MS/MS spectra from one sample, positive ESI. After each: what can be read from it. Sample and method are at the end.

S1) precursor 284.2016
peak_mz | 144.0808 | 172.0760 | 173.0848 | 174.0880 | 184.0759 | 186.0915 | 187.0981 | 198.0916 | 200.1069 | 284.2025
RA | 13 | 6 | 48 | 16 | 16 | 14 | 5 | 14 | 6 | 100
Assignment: Small ions: 144.0808 C10H10N+. Formula: undetermined. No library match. tR 10.9 min.

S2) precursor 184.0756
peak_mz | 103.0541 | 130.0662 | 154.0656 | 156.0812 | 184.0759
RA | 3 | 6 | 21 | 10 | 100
annotation | C8H7+ (C4H3NO lost) | - | C11H8N+ (CH2O lost) | C11H10N+ (CO lost) | C12H10NO+ (precursor)
Assignment: Likely formula C12H9NO ([M+H]+, ion C12H10NO+). (p = 0.89). tR 11.0 min.

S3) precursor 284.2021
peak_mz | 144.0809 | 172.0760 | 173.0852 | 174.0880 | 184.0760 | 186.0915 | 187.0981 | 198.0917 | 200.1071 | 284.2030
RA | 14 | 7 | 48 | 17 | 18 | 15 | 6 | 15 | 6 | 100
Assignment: Small ions: 144.0809 C10H10N+. Formula: undetermined. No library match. tR 11.2 min.

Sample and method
Source: Burkholderia thailandensis
MS platform: impact II
Preparation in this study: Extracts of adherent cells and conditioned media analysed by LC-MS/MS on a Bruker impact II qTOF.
Strain: E264
Material: bacterial culture extract
Title: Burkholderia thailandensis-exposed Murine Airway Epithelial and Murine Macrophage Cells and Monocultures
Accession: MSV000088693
